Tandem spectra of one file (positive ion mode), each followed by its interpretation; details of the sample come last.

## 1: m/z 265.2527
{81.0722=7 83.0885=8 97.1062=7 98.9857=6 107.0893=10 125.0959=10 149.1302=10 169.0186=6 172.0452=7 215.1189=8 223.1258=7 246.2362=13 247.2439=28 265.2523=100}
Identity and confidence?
Ion formula C18H33O+; adduct and structure open. Retention 9.9 min.

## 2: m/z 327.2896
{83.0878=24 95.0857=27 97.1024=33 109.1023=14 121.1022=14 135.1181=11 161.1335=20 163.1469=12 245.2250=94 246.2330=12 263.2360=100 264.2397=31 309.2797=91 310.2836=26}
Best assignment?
Tentative composition C20H39O3+. This scan alone may not settle the call. Retention 10.0 min.

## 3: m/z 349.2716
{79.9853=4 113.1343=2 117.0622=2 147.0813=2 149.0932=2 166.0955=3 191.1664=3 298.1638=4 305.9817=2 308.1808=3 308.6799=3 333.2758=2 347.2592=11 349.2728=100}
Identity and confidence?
Ion formula C20H38NaO3+; adduct and structure open. This ion alone may not settle the call. Retention 10.0 min.

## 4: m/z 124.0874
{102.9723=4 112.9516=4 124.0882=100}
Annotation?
Tentative composition C6H10N3+. This scan alone may not settle the call. Retention 10.0 min.

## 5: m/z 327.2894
{83.0865=17(C6H11+) 95.0864=20(C7H11+) 97.1019=23(C7H13+) 109.1028=22 121.1024=12(C9H13+) 123.1168=15(C9H15+) 125.1302=12 133.1006=15 137.0949=12 167.1433=12(C11H19O+) 245.2266=40(C18H29+) 263.2361=100 264.2385=17 309.2799=79(C20H37O2+)}
What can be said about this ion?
C20H39O3+; most likely C20H38O3 as [M+H]+. No structure assigned. Estimated probability 0.74. Retention 10.0 min.

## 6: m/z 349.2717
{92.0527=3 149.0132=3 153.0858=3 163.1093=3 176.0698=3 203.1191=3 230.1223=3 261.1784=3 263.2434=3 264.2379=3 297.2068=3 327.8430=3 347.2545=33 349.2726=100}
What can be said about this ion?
Tentative composition C22H37O3+. This scan alone may not settle the call. Retention 10.0 min.

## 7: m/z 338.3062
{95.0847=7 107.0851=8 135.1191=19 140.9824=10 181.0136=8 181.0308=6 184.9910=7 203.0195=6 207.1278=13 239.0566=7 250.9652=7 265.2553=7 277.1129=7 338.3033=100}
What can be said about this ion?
Low-mass fragments fit 107.0851 C8H11+. No confident formula. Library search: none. Retention 10.0 min.

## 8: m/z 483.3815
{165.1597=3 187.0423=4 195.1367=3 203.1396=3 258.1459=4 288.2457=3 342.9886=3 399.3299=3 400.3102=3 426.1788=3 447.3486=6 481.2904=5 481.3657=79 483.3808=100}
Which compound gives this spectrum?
Tentative composition C30H52NaO3+. Retention 10.0 min.

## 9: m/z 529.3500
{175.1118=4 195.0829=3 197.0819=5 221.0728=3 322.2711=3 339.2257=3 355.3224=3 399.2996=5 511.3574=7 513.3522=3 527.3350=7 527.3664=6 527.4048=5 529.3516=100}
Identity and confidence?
Tentative composition C30H50NaO6+. This scan alone may not settle the call. Retention 10.0 min.

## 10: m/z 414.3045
{81.0721=4 95.0842=5 104.0536=22(C4H10NS+) 133.0294=10(C8H5O2+) 149.1327=4 150.0585=100(C5H12NO2S+) 151.0649=5 152.0538=4 366.3040=16 396.3047=4 414.3034=58(C23H44NO3S+ (precursor))}
Best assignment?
A weak lead: FA 18:1 amide of methionine, C23H43NO3S, [M+H]+. Estimated probability 0.56. Retention 10.1 min.

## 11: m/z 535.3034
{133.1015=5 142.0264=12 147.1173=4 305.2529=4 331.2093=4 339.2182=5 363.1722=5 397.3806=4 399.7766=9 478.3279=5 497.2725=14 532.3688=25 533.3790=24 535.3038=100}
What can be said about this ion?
Low-mass fragments fit 147.1173 C11H15+, 133.1015 C10H13+. No confident formula. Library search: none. Retention 10.1 min.

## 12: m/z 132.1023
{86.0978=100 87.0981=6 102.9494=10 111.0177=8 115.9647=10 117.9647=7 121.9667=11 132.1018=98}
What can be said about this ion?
Ion formula C6H14NO2+; adduct and structure open. This scan alone may not settle the call. Retention 10.1 min.

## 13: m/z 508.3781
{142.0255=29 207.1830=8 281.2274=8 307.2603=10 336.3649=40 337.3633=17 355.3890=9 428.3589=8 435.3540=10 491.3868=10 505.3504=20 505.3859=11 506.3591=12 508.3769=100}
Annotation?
Tentative composition C26H55NO6P+. This scan alone may not settle the call. Retention 10.1 min.

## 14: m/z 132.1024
{86.0976=100(C5H12N+) 87.1007=8 97.0103=15 109.0181=10 111.0224=4 115.9558=5 119.0209=4 121.9660=5 132.1018=98(C6H14NO2+ (precursor))}
What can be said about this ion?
C6H14NO2+; most likely C6H13NO2 as [M+H]+. No structure assigned. Class: Carboxylic acids and derivatives. This scan alone may not settle the call. Estimated probability 0.89. Retention 10.1 min.
Possible structures for C6H13NO2 [M+H]+ (probability): 0.30 Isoleucine, CCC(C)C(N)C(=O)O; 0.04 Leucine, CC(C)CC(N)C(=O)O; 0.66 something else

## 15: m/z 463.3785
{149.0965=4 163.1120=4 165.0911=65(C10H13O2+) 166.0936=5 175.1094=5 177.0909=10(C11H13O2+) 191.1035=5 203.1078=6(C13H15O2+) 205.1223=10(C13H17O2+) 345.2762=3 427.3570=100(C29H47O2+) 428.3605=23 429.3722=3 445.3638=9}
Identity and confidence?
Tentatively Cc1c(C)c2c(c(C)c1O)CCC(C)(CCCC(C)CCCC(C)(O)CCCC(C)(C)O)O2 or a related isomer (C29H50O4, [M+H]+). Estimated probability 0.51. Retention 10.1 min.
Possible structures for C29H50O4 [M+H]+ (probability): 0.37 Cc1c(C)c2c(c(C)c1O)CCC(C)(CCCC(C)CCCC(C)(O)CCCC(C)(C)O)O2; 0.10 CC1=C(C)C(=O)C(CCC(C)(O)CCCC(C)CCCC(C)CCCC(C)(C)O)=C(C)C1=O; 0.09 Cc1c(C)c2c(c(C)c1O)CCC(C)(CCCC(C)CC(O)CC(C)CCCC(C)(C)O)O2; 0.04 Cc1c(C)c2c(c(C)c1O)CC(O)C(C)(CCCC(C)CCCC(C)CCCC(C)CO)O2 (in silico); 0.40 something else

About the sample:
Organism or sample type: Mus musculus
Mass spectrometer: maXis
Study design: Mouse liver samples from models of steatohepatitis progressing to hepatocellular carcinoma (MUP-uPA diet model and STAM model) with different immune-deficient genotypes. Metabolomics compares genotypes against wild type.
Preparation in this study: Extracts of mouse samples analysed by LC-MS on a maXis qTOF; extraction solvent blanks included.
This injection: model: MUP-uPA; genotype: wild type
Dataset: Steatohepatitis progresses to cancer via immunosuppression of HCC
Tags: HCC, NAFLD, NASH
